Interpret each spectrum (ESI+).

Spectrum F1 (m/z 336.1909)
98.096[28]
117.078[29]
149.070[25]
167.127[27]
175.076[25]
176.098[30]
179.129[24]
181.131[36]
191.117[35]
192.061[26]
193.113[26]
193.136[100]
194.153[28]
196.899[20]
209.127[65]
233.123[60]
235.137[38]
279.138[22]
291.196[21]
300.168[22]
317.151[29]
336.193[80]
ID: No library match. No formula scored well. Neutral losses: 2 H2O to 300.168. Fragments with one fitting formula: 98.096 C6H12N+. Retention time: 176 s.

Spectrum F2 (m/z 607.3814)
111.872[7]
151.128[5]
169.132[37]
171.151[5]
179.120[6]
186.124[5] = C8H16N3O2+
194.087[7]
197.129[100] = C10H17N2O2+
213.125[81] = C10H17N2O3+
214.130[17]
252.141[5]
285.120[6] = C11H17N4O5+
296.194[85]
297.198[17]
312.189[10] = C10H26N5O6+
366.199[7]
367.269[15]
384.151[6] = C15H22N5O7+
395.273[13] = C18H39N2O7+
465.329[9]
559.269[9]
572.240[13]
ID: [M+H]+ of C30H50N6O7; a weak lead is CC(C)C(NC(=O)C1CCCN1)C(=O)NC(C(=O)NC(C(=O)N1CCCC1C(=O)N1CCCC1C(=O)O)C(C)C)C(C)C or something close to it. Likely class: Polypeptides. Retention time: 184 s.
Possible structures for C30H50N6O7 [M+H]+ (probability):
0.60 CC(C)C(NC(=O)C1CCCN1)C(=O)NC(C(=O)NC(C(=O)N1CCCC1C(=O)N1CCCC1C(=O)O)C(C)C)C(C)C
0.04 CC(C)C(N)C(=O)N1CCCC1C(=O)NC(C(=O)NC(C(=O)N1CCCC1C(=O)N1CCCC1C(=O)O)C(C)C)C(C)C (in silico)
0.36 none of these

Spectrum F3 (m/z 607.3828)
110.075[9]
114.058[6]
128.083[6]
169.135[12] = C9H17N2O+
170.138[11] = C7H16N5+
197.130[80] = C10H17N2O2+
198.131[10]
213.124[100] = C10H17N2O3+
214.125[9]
296.198[63] = C15H26N3O3+
297.194[13]
301.088[6]
312.169[6] = C18H22N3O2+
312.197[8] = C20H26NO2+
365.255[7]
367.269[6]
368.263[7]
395.264[23] = C20H35N4O4+
398.137[6]
482.165[6]
569.353[7]
607.392[9]
ID: [M+H]+ of C30H50N6O7; a weak lead is CC(C)C(NC(=O)C1CCCN1)C(=O)NC(C(=O)NC(C(=O)N1CCCC1C(=O)N1CCCC1C(=O)O)C(C)C)C(C)C or something close to it. Likely class: Polypeptides. Retention time: 185 s.
Possible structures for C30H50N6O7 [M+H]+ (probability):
0.60 CC(C)C(NC(=O)C1CCCN1)C(=O)NC(C(=O)NC(C(=O)N1CCCC1C(=O)N1CCCC1C(=O)O)C(C)C)C(C)C
0.04 CC(C)C(N)C(=O)N1CCCC1C(=O)NC(C(=O)NC(C(=O)N1CCCC1C(=O)N1CCCC1C(=O)O)C(C)C)C(C)C (in silico)
0.36 none of these

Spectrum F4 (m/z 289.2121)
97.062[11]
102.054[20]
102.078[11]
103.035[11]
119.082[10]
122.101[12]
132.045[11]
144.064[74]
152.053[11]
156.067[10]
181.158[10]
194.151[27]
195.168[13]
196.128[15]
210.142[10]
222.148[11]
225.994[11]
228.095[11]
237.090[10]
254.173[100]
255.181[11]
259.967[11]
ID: Best ion formula, uncertain: C14H29N2O4+. Retention time: 227 s.

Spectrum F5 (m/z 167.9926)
103.055[8]
109.011[46] = C6H5S+
110.016[18]
111.005[6]
124.020[25]
124.896[3]
125.025[10]
134.006[10] = C7H4NS+
135.014[100]
136.019[15]
137.024[8]
138.013[4]
167.994[98] = precursor
ID: Likely formula C7H5NS2 ([M+H]+, ion C7H6NS2+). A better scan would help confirm this. Retention time: 230 s.
Possible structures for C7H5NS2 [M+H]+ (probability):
0.44 2-Mercaptobenzothiazole, Sc1nc2ccccc2s1
0.03 1,2,4-benzodithiazine, C1=Nc2ccccc2SS1
0.53 none of these

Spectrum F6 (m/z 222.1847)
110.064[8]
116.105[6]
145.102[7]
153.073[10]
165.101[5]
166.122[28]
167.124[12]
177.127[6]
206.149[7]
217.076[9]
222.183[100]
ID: Likely formula C14H23NO ([M+H]+, ion C14H24NO+). Retention time: 235 s.

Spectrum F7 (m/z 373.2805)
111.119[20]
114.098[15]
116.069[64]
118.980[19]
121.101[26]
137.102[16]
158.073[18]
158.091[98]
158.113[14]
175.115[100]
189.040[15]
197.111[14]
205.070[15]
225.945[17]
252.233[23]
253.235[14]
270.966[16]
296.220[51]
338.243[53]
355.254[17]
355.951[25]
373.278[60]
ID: Likely formula C18H36N4O4 ([M+H]+, ion C18H37N4O4+). Retention time: 239 s.

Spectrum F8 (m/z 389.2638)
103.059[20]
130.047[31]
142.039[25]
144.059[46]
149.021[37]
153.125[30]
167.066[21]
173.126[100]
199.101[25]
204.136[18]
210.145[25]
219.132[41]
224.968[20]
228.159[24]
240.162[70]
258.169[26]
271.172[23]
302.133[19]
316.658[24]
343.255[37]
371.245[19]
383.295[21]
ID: Best ion formula, uncertain: C19H37N2O6+. Much of the strong signal is not assigned to this ion. Retention time: 247 s.

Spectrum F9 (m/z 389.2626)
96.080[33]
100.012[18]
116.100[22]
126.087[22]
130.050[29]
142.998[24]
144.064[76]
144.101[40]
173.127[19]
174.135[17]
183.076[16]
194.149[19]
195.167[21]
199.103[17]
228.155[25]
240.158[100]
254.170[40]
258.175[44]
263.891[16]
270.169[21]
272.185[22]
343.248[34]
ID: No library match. No formula scored well. Fragments with one fitting formula: 142.998 C5H3O5+, 130.050 C5H8NO3+. Retention time: 247 s.

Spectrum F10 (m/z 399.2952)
95.056[5]
97.102[6] = C7H13+
109.100[6] = C8H13+
112.085[10]
113.089[6]
114.101[10]
115.070[6]
116.072[37]
130.094[8]
140.082[6] = C6H10N3O+
158.094[68]
159.099[9]
161.133[7] = C12H17+
175.120[65]
176.121[7]
278.246[7]
280.189[7]
322.241[39]
340.245[7] = C19H34NO4+
364.259[15] = C20H34N3O3+
381.289[5] = C20H37N4O3+
399.296[100] = precursor
ID: Best ion formula, uncertain: C20H39N4O4+. A better scan would help confirm this. Retention time: 258 s.

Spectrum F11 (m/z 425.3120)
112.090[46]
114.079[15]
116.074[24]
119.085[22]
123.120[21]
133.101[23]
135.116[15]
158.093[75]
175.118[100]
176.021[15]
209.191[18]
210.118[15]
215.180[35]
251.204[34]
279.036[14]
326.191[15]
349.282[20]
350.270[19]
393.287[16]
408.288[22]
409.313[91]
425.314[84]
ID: Best ion formula, uncertain: C22H41N4O4+. Retention time: 266 s.

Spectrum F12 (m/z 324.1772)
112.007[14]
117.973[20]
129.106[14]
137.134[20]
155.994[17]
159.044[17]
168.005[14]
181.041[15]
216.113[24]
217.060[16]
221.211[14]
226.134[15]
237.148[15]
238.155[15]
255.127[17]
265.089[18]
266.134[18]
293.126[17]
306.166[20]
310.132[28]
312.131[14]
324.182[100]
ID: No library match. No formula scored well. Neutral losses: H2O to 306.166. Fragments with one fitting formula: 137.134 C10H17+. Retention time: 269 s.

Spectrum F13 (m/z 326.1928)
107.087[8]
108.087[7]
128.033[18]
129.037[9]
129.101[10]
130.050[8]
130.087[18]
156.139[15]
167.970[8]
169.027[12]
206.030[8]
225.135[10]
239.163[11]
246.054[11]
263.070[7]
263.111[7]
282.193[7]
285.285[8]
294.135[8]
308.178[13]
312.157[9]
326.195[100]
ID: Best ion formula, uncertain: C15H29NNaO5+. Another ion of the same compound would help confirm this. Retention time: 283 s.

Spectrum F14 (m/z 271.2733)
95.085[5] = C7H11+
95.099[4]
99.117[2]
105.067[3]
109.096[4]
110.969[1]
129.068[4]
158.928[2]
179.104[1]
183.174[13] = C12H23O+
190.095[1]
209.984[2]
238.104[3]
238.222[2]
240.130[2]
240.231[100] = C15H30NO+
241.236[13]
241.273[2]
243.073[1]
254.248[5] = C16H32NO+
271.276[1] = precursor
ID: [M+H]+ of C16H34N2O; a weak lead is putrescine-C12:0, CCCCCCCCCCCC(=O)NCCCCN or something close to it. A better scan would help confirm this. Retention time: 294 s.

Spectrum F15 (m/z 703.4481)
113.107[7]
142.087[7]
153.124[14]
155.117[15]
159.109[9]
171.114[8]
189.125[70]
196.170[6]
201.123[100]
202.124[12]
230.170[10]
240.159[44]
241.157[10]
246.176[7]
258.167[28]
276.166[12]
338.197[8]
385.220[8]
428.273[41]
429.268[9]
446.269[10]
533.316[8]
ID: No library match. No formula scored well. Fragments with one fitting formula: 142.087 C7H12NO2+, 113.107 C6H13N2+. Retention time: 294 s.

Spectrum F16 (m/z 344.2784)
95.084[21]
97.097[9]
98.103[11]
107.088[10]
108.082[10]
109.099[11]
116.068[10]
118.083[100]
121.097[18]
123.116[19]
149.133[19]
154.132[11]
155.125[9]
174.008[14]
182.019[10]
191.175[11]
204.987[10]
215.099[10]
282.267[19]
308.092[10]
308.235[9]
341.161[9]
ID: Composition C19H38NO4+; not identified further. Much of the strong signal is not assigned to this ion. Retention time: 370 s.

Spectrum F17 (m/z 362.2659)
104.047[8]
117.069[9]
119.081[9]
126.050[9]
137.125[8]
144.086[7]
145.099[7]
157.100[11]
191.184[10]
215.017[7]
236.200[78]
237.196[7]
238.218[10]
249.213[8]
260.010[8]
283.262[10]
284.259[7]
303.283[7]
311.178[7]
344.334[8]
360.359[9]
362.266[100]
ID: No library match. Ranked ion formulas (unconfirmed): C22H36NO3+ (score 0.20, explains 42%). Fragments with one fitting formula: 119.081 C4H11N2O2+. Retention time: 411 s.

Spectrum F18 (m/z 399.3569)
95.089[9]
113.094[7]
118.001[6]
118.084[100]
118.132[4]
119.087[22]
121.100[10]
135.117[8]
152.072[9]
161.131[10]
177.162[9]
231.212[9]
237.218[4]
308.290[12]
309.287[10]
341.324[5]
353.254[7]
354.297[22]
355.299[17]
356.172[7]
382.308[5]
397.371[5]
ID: Best ion formula, uncertain: C23H47N2O3+. Much of the strong signal is not assigned to this ion. Retention time: 424 s.

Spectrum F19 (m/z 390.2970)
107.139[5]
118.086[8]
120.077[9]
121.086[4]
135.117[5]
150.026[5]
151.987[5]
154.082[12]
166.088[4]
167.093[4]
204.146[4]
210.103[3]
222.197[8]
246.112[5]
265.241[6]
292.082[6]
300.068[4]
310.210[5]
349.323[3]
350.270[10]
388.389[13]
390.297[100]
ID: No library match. No formula scored well. Fragments with one fitting formula: 135.117 C10H15+, 121.086 C5H13O3+, 118.086 C5H12NO2+. Retention time: 437 s.

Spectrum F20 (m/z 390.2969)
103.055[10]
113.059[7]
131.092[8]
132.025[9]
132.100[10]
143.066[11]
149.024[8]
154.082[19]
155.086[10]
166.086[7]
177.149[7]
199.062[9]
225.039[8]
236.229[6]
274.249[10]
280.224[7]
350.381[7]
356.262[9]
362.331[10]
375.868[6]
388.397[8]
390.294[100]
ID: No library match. No formula scored well. Fragments with one fitting formula: 155.086 C12H11+, 103.055 C8H7+. Retention time: 438 s.

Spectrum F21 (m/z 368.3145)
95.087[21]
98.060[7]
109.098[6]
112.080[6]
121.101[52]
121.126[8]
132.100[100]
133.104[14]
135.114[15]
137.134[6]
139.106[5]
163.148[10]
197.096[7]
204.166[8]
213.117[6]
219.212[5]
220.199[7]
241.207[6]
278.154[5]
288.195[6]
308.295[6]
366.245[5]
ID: Composition C22H42NO3+; not identified further. Much of the strong signal is not assigned to this ion. Retention time: 468 s.

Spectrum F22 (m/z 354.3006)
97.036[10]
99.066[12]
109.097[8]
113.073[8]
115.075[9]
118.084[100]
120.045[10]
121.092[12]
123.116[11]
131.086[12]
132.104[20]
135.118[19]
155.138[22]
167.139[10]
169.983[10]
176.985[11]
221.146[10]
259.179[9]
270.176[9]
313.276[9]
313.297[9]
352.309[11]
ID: Composition C21H40NO3+; not identified further. Much of the strong signal is not assigned to this ion. Retention time: 486 s.

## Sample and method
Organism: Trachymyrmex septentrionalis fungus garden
Acquired on: maXis
Method: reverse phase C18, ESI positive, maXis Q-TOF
Latitude and longitude as deposited: 34.92 N, 79.35 W
Material: fungus garden
Extract: dichloromethane-methanol 2:1
Data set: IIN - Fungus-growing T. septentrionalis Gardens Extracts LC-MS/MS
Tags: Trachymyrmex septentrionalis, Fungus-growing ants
